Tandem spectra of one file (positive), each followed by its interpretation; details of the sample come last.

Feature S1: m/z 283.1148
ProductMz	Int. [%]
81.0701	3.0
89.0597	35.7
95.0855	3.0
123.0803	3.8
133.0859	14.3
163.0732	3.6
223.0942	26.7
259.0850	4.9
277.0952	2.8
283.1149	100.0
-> C12H20NaO6+; most likely C12H20O6 as [M+Na]+. No structure assigned. Confidence 0.88. Retention 3.7 min.

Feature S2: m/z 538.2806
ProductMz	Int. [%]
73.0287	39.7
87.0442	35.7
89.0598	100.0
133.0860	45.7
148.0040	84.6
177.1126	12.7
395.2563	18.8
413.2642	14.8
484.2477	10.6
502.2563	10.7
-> [M+Na]+ of C26H45NO7S; a weak lead is Taurocholic acid, CC(CCC(=O)NCCS(=O)(=O)O)C1CCC2C3C(O)CC4CC(O)CCC4(C)C3CC(O)C12C or something close to it. Likely class: Steroids and steroid derivatives. Confidence 0.51. Retention 4.1 min.

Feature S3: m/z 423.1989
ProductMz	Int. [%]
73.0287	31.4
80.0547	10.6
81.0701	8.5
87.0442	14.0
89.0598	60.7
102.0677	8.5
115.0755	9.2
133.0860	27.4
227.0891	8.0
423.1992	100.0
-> C20H32NaO8+; most likely C20H32O8 as [M+Na]+. No structure assigned. Confidence 0.79. Retention 4.1 min.

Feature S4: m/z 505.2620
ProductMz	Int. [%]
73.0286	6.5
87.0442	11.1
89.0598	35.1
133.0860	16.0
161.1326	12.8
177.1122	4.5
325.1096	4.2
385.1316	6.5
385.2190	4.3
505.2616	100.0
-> Low-mass fragments fit 161.1326 C12H17+, 89.0598 C4H9O2+, 87.0442 C4H7O2+, 73.0286 C3H5O2+. Possible markers: 89.0598 (polyethylene glycol unit). Retention 3.7 min.

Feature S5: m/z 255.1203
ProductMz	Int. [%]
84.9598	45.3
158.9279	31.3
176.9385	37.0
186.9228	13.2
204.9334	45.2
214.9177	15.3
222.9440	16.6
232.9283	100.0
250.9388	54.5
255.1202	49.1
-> Reads as inorganic or metal-containing ion. Confidence 0.80. Retention 3.5 min.

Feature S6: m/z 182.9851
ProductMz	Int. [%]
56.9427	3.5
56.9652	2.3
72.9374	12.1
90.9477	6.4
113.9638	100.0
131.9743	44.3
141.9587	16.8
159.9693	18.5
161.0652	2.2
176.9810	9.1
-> Reads as inorganic or metal-containing ion. Confidence 0.80. Retention 3.9 min.

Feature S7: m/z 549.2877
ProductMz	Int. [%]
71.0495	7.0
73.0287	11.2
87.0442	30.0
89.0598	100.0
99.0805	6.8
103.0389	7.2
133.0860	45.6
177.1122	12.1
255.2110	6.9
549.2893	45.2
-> [M+Na]+ of C24H46O12; best candidate, uncertain: O=C(CCCCCCC(=O)OCCOCCOCCOCCO)OCCOCCOCCOCCO. This ion alone may not settle the call. Confidence 0.55. Retention 3.8 min.

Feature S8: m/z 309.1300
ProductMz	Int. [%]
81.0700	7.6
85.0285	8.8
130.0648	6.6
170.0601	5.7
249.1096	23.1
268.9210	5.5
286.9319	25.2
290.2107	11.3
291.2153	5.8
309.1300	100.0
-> C14H22NaO6+; most likely C14H22O6 as [M+Na]+. No structure assigned. Confidence 0.74. Retention 4.1 min.

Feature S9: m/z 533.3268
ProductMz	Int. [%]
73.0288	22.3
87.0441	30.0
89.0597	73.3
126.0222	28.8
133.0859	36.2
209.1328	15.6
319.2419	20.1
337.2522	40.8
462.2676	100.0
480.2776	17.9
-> [M+NH4]+ of C26H45NO7S; a weak lead is taurohyocholic acid, CC(CCC(=O)NCCS(=O)(=O)O)C1CCC2C3C(O)C(O)C4CC(O)CCC4(C)C3CCC12C or something close to it. Likely class: Steroids and steroid derivatives. Confidence 0.67. Retention 4.1 min.
Possible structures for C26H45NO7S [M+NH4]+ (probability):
  taurohyocholic acid, CC(CCC(=O)NCCS(=O)(=O)O)C1CCC2C3C(O)C(O)C4CC(O)CCC4(C)C3CCC12C: 11%
  CC(CCC(=O)NCCS(=O)(=O)O)C1CCC2C3(O)CCC4CC(O)CCC4(C)C3CC(O)C12C: 9%
  not listed: 80%

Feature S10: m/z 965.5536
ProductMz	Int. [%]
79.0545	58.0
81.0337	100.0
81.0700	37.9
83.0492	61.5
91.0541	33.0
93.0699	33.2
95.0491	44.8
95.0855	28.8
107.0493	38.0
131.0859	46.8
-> C44H85O22+; most likely C22H42O11 as [2M+H]+. No structure assigned. This ion alone may not settle the call. Confidence 0.75. Retention 3.5 min.

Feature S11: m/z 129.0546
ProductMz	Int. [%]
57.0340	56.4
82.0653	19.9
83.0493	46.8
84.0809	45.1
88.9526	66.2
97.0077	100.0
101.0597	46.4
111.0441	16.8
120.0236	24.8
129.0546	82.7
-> Mass differences fit H2O to 111.0441, CO to 101.0597, CH2O2 to 83.0493. Low-mass fragments fit 111.0441 C6H7O2+, 101.0597 C5H9O2+, 83.0493 C5H7O+, 57.0340 C3H5O+. Retention 3.6 min.

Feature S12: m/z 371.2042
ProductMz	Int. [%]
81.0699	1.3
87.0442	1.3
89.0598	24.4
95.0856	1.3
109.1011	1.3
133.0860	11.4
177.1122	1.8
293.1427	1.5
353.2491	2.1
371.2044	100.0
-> Candidate ion formulas, none certain: C17H32NaO7+ (77% of fragment height). Low-mass fragments fit 109.1011 C8H13+, 95.0856 C7H11+, 89.0598 C4H9O2+, 87.0442 C4H7O2+, 81.0699 C6H9+. Possible markers: 89.0598 (polyethylene glycol unit). Retention 4.0 min.

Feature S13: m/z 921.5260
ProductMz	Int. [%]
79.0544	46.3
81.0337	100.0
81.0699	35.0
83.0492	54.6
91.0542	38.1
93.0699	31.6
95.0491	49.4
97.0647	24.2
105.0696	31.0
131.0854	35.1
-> [M+Na]+ of C40H82O21; best candidate, uncertain: OCCOCCOCCOCCOCCOCCOCCOCCOCCOCCOCCOCCOCCOCCOCCOCCOCCOCCOCCOCCO. This scan alone may not settle the call. Confidence 0.60. Retention 3.5 min.
Possible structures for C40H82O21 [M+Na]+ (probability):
  OCCOCCOCCOCCOCCOCCOCCOCCOCCOCCOCCOCCOCCOCCOCCOCCOCCOCCOCCOCCO: 60%
  not listed: 40%

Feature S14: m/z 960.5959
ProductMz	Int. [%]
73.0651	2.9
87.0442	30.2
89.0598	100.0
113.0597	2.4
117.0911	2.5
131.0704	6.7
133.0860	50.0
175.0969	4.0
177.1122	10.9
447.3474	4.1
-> [M+NH4]+ of C42H86O22, probably OCCOCCOCCOCCOCCOCCOCCOCCOCCOCCOCCOCCOCCOCCOCCOCCOCCOCCOCCOCCOCCO. This scan alone may not settle the call. Confidence 0.71. Retention 3.5 min.
Possible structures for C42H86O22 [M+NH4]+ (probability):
  OCCOCCOCCOCCOCCOCCOCCOCCOCCOCCOCCOCCOCCOCCOCCOCCOCCOCCOCCOCCOCCO: 71%
  not listed: 29%

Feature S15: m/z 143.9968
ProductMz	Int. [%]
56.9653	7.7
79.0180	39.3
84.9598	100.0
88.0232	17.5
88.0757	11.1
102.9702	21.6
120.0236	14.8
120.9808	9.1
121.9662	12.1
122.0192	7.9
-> Low-mass fragments fit 79.0180 C5H3O+. Retention 3.9 min.

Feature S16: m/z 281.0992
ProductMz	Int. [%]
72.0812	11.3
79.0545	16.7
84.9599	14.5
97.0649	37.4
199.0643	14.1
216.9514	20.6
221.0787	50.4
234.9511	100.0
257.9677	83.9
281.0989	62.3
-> Best ion formula, uncertain: C12H18NaO6+. This scan alone may not settle the call. Much of the strong signal is not assigned to this ion. Retention 3.9 min.

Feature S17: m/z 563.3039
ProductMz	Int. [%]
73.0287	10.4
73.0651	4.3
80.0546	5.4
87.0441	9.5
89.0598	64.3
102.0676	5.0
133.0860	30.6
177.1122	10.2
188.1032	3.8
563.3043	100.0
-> C25H48NaO12+; most likely C25H48O12 as [M+Na]+. No structure assigned. This ion alone may not settle the call. Confidence 0.79. Retention 4.0 min.

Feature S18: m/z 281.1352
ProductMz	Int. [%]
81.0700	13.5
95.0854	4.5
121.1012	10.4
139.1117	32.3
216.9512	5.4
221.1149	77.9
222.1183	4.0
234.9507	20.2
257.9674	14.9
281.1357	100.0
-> Reads as metal adduct ion. Confidence 0.56. Retention 4.1 min.

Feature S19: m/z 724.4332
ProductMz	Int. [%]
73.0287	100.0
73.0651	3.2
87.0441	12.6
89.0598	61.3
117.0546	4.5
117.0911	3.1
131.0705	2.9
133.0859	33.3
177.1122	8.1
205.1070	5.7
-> C31H66NO17+; most likely C31H62O17 as [M+NH4]+. No structure assigned. Likely class: Carboxylic acids and derivatives. Confidence 0.82. Retention 3.5 min.
Possible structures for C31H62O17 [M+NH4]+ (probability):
  O=C(O)CCOCCOCCOCCOCCOCCOCCOCCOCCOCCOCCOCCOCCOCCOCCO: 15%
  O=COCCOCCOCCOCCOCCOCCOCCOCCOCCOCCOCCOCCOCCOCCOCCO (in silico): 10%
  COC(=O)COCCOCCOCCOCCOCCOCCOCCOCCOCCOCCOCCOCCOCCOCCO: 8%
  not listed: 67%

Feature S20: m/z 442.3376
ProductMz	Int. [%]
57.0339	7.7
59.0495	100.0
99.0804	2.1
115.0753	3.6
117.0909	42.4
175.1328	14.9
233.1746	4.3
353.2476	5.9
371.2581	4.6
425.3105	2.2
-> [M+NH4]+ of C21H44O8, probably PPG (7), CC(O)COC(C)COC(C)COC(C)COC(C)COC(C)COC(C)CO. Likely class: Organooxygen compounds. Confidence 0.86. Retention 4.2 min.
Possible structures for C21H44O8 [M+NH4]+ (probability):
  PPG (7), CC(O)COC(C)COC(C)COC(C)COC(C)COC(C)COC(C)CO: 86%
  CC(O)COCC(C)OCC(C)OCC(C)OCC(C)OCC(C)OCC(C)O: 3%
  not listed: 11%

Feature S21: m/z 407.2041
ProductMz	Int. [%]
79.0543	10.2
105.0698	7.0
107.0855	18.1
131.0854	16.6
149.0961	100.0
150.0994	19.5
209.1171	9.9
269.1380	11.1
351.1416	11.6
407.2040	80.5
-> C20H32NaO7+; most likely C20H32O7 as [M+Na]+. No structure assigned. Confidence 0.76. Retention 4.1 min.

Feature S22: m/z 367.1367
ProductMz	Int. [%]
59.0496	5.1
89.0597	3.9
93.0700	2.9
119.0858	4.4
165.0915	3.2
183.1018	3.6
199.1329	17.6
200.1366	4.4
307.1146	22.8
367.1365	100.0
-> C16H24NaO8+; most likely C16H24O8 as [M+Na]+. No structure assigned. Confidence 0.74. Retention 3.9 min.

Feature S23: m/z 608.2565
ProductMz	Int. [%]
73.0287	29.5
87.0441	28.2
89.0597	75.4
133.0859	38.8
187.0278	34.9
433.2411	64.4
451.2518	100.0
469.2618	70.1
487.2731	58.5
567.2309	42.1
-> Low-mass fragments fit 89.0597 C4H9O2+, 87.0441 C4H7O2+, 73.0287 C3H5O2+. Possible markers: 89.0597 (polyethylene glycol unit). Retention 4.2 min.

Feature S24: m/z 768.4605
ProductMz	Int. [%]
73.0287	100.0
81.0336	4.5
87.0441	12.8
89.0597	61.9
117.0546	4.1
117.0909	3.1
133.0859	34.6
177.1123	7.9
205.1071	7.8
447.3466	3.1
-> C33H70NO18+; most likely C33H66O18 as [M+NH4]+. No structure assigned. Confidence 0.76. Retention 3.5 min.
Possible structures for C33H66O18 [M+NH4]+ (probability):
  O=C(O)CCOCCOCCOCCOCCOCCOCCOCCOCCOCCOCCOCCOCCOCCOCCOCCO: 20%
  COC(=O)COCCOCCOCCOCCOCCOCCOCCOCCOCCOCCOCCOCCOCCOCCOCCO: 11%
  O=COCCOCCOCCOCCOCCOCCOCCOCCOCCOCCOCCOCCOCCOCCOCCOCCO (in silico): 9%
  not listed: 60%

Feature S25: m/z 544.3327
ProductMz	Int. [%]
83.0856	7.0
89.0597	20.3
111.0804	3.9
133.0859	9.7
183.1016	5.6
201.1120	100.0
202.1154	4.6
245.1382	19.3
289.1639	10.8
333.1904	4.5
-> [M+NH4]+ of C24H46O12; best candidate, uncertain: O=C(CCCCCCC(=O)OCCOCCOCCOCCO)OCCOCCOCCOCCO. Likely class: Fatty Acyls. Confidence 0.62. Retention 3.7 min.
Possible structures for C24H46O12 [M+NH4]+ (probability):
  O=C(CCCCCCC(=O)OCCOCCOCCOCCO)OCCOCCOCCOCCO: 62%
  not listed: 38%

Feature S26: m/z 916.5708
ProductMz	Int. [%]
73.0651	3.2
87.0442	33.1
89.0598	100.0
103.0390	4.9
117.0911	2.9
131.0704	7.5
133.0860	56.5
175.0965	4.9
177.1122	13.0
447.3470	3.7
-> [M+NH4]+ of C40H82O21, probably OCCOCCOCCOCCOCCOCCOCCOCCOCCOCCOCCOCCOCCOCCOCCOCCOCCOCCOCCOCCO. Confidence 0.77. Retention 3.5 min.
Possible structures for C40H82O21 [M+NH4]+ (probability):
  OCCOCCOCCOCCOCCOCCOCCOCCOCCOCCOCCOCCOCCOCCOCCOCCOCCOCCOCCOCCO: 77%
  not listed: 23%

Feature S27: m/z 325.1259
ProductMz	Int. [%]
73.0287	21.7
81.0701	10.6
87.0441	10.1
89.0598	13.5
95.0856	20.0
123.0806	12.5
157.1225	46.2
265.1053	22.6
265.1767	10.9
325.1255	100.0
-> C14H22NaO7+; most likely C14H22O7 as [M+Na]+. No structure assigned. Confidence 0.77. Retention 3.8 min.
Possible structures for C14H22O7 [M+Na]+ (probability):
  (5,6-diacetyloxy-3,4-dimethyloxan-2-yl)methyl acetate, CC(=O)OCC1OC(OC(C)=O)C(OC(C)=O)C(C)C1C: 13%
  not listed: 87%

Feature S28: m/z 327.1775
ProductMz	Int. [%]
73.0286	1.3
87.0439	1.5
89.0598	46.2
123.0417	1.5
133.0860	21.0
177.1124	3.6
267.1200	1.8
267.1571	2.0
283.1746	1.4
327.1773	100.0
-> C15H28NaO6+; most likely C15H28O6 as [M+Na]+. No structure assigned. This scan alone may not settle the call. Confidence 0.75. Retention 3.9 min.

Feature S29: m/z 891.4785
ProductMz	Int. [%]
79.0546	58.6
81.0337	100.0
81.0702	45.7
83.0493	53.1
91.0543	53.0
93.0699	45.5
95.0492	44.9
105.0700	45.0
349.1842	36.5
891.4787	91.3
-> Low-mass fragments fit 91.0543 C7H7+, 83.0493 C5H7O+, 81.0702 C6H9+, 81.0337 C5H5O+, 79.0546 C6H7+. Possible markers: 91.0543 (benzyl or tropylium). Retention 3.5 min.

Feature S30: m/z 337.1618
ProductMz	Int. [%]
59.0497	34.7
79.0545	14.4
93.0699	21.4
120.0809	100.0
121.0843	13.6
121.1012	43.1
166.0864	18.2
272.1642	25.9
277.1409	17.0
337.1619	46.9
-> Mass differences fit C2H4O2 to 277.1409. Low-mass fragments fit 121.1012 C9H13+, 120.0809 C8H10N+, 93.0699 C7H9+, 79.0545 C6H7+, 59.0497 C3H7O+. Possible markers: 120.0809 (phenylalanine immonium). Retention 4.0 min.

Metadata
Organism or sample type: Homo sapiens
Instrument: Q Exactive
Study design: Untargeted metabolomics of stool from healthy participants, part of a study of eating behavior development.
Extract: ethanol-water (9:1)
Material: stool
Clinical group: healthy
Method: C18 RP-UHPLC, Q Exactive, positive mode
Title: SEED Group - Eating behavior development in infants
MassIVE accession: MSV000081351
